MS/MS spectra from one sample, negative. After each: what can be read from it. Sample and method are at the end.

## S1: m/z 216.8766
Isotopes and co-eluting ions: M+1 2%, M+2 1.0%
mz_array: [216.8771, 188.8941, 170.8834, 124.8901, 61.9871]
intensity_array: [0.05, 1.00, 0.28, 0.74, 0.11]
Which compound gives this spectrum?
Reads as inorganic or metal-containing ion. Confidence 0.80. Retention time: 12.4 min. Energy setting: 30.

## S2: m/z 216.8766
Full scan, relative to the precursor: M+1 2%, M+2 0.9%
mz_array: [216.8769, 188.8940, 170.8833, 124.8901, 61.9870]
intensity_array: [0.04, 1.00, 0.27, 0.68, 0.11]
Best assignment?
Reads as inorganic or metal-containing ion. Confidence 0.80. Retention time: 12.4 min. Energy setting: 30.

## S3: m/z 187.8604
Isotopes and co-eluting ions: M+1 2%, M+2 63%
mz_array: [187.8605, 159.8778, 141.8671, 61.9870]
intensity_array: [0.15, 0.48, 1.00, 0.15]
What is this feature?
Reads as inorganic or metal-containing ion. Confidence 0.80. Retention time: 12.5 min. Energy setting: 30.

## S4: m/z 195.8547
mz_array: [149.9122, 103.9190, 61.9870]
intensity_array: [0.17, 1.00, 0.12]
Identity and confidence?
Reads as inorganic or metal-containing ion. Confidence 0.80. The spectrum may be mixed. Retention time: 12.4 min. Energy setting: 30.

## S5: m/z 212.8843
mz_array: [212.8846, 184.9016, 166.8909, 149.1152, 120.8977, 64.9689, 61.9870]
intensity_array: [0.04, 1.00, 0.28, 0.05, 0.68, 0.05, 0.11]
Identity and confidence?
Reads as inorganic or metal-containing ion. Confidence 0.80. Retention time: 12.5 min. Energy setting: 30.

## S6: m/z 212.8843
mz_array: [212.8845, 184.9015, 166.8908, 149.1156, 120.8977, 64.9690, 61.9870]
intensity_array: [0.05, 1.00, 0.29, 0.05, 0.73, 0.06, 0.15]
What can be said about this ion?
Reads as inorganic or metal-containing ion. Confidence 0.80. Retention time: 12.4 min. Energy setting: 30.

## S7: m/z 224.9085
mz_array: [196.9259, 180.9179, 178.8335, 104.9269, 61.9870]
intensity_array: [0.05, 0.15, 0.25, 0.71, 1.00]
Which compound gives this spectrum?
Reads as inorganic or metal-containing ion. Confidence 0.80. Retention time: 12.5 min. Energy setting: 30.

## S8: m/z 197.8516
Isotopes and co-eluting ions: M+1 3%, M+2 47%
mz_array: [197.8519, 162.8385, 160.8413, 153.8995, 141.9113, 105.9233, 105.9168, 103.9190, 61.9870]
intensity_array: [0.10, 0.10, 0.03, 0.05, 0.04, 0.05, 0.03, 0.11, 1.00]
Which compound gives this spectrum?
Reads as inorganic or metal-containing ion. Confidence 0.80. Retention time: 12.4 min. Energy setting: 30.

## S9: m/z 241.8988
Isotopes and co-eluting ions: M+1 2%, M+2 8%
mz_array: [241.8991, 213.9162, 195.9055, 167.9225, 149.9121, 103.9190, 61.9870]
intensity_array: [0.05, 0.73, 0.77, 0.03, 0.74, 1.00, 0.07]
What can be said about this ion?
Reads as inorganic or metal-containing ion. Confidence 0.80. Retention time: 12.4 min. Energy setting: 30.

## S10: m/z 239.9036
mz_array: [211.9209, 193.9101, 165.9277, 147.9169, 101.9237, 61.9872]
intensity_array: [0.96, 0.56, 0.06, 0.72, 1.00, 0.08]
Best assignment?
Reads as inorganic or metal-containing ion. Confidence 0.80. Retention time: 12.4 min. Energy setting: 30.

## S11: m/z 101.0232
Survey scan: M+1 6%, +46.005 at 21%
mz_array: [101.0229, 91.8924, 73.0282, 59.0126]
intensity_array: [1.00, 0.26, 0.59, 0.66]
annotation: ["C4H5O3- precursor", null, "C3H5O2-", "C2H3O2-"]
Which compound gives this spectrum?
Best ion formula, uncertain: C4H5O3-. Confidence 0.55. Retention time: 12.4 min. Energy setting: 30.

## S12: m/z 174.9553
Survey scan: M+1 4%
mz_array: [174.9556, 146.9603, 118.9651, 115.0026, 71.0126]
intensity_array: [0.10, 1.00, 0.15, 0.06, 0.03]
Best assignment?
Reads as inorganic or metal-containing ion. Confidence 0.80. Retention time: 12.5 min. Energy setting: 30.

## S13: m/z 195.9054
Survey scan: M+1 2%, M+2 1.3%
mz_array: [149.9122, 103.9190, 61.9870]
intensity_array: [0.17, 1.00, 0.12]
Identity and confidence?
Reads as inorganic or metal-containing ion. Confidence 0.80. Retention time: 12.4 min. Energy setting: 30.

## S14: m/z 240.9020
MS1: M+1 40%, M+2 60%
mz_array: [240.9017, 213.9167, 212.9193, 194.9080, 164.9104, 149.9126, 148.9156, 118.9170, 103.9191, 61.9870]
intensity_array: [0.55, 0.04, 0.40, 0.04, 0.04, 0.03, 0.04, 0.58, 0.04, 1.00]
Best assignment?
Reads as inorganic or metal-containing ion. Confidence 0.80. Retention time: 12.4 min. Energy setting: 30.

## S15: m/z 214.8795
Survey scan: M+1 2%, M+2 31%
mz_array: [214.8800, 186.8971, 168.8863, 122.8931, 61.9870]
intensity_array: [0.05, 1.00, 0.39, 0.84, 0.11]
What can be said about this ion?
Reads as inorganic or metal-containing ion. Confidence 0.80. Retention time: 12.4 min. Energy setting: 30.

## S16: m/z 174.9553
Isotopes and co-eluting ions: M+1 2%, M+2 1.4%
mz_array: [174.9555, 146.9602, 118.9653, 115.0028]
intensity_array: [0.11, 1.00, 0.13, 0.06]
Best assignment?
Reads as inorganic or metal-containing ion. Confidence 0.80. Retention time: 12.4 min. Energy setting: 30.

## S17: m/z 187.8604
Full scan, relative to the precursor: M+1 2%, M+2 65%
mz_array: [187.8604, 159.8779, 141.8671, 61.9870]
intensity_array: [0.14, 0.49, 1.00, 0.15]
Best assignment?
Reads as inorganic or metal-containing ion. Confidence 0.80. Retention time: 12.4 min. Energy setting: 30.

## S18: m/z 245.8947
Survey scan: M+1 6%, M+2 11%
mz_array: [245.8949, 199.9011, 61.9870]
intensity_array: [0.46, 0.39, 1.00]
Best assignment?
Reads as inorganic or metal-containing ion. A better scan would help confirm this. Confidence 0.78. Retention time: 12.4 min. Energy setting: 30.

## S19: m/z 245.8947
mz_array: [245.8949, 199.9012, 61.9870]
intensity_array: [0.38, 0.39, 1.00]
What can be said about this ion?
Reads as inorganic or metal-containing ion. Confidence 0.65. Retention time: 12.5 min. Energy setting: 30.

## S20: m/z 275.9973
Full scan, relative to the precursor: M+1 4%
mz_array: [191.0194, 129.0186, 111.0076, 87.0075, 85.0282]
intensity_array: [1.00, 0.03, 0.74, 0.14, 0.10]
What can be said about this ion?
By mass alone: 111.0076 C5H3O3-, 87.0075 C3H3O3-. No formula scored well. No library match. Retention time: 12.4 min. Energy setting: 30.

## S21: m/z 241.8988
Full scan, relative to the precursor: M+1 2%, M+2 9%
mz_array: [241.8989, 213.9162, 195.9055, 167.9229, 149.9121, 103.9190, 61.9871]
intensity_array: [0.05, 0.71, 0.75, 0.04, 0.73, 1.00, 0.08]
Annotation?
Reads as inorganic or metal-containing ion. Confidence 0.80. Retention time: 12.5 min. Energy setting: 30.

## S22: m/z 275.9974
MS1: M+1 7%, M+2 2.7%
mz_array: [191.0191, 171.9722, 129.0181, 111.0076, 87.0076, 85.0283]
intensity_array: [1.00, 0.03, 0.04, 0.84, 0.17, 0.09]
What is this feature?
By mass alone: 111.0076 C5H3O3-, 87.0076 C3H3O3-. No formula scored well. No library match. Retention time: 12.5 min. Energy setting: 30.

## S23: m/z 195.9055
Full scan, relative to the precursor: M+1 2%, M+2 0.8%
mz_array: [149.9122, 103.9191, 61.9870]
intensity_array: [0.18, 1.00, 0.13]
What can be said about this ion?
Reads as inorganic or metal-containing ion. Confidence 0.80. Retention time: 12.4 min. Energy setting: 30.

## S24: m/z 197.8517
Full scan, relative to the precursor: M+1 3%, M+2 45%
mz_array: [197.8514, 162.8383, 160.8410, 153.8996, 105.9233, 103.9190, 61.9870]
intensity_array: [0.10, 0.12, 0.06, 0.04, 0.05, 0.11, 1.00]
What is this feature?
Reads as inorganic or metal-containing ion. Confidence 0.80. Retention time: 12.5 min. Energy setting: 30.

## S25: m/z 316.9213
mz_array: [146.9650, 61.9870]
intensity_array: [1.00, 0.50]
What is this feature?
Reads as inorganic or metal-containing ion. Confidence 0.65. Retention time: 12.4 min. Energy setting: 30.

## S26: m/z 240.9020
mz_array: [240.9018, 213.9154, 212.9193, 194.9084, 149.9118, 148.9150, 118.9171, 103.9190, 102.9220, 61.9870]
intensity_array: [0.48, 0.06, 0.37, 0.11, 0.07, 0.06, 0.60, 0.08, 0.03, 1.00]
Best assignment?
Reads as inorganic or metal-containing ion. Confidence 0.80. Retention time: 12.5 min. Energy setting: 30.

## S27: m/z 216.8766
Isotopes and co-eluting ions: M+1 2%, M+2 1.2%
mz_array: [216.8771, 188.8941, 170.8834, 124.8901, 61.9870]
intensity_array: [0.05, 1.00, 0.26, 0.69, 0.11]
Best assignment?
Reads as inorganic or metal-containing ion. Confidence 0.80. Retention time: 12.5 min. Energy setting: 30.

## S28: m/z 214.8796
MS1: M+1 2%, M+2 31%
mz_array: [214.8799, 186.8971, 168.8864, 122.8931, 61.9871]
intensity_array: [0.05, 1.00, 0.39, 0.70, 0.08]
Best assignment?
Reads as inorganic or metal-containing ion. Confidence 0.80. Retention time: 12.5 min. Energy setting: 30.

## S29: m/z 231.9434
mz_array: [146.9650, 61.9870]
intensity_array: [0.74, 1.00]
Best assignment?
Reads as inorganic or metal-containing ion. Confidence 0.80. Retention time: 12.4 min. Energy setting: 30.

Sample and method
Species: Arabidopsis thaliana
Acquired on: Thermo Q Exactive HF hybrid Orbitrap
Preparation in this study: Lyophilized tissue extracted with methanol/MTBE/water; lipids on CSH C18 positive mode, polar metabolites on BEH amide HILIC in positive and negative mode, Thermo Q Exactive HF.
Material: plant tissue
Method: HILIC amide, negative mode
Dataset: Arabidopsis Nit1 knockout metabolomics
Accession: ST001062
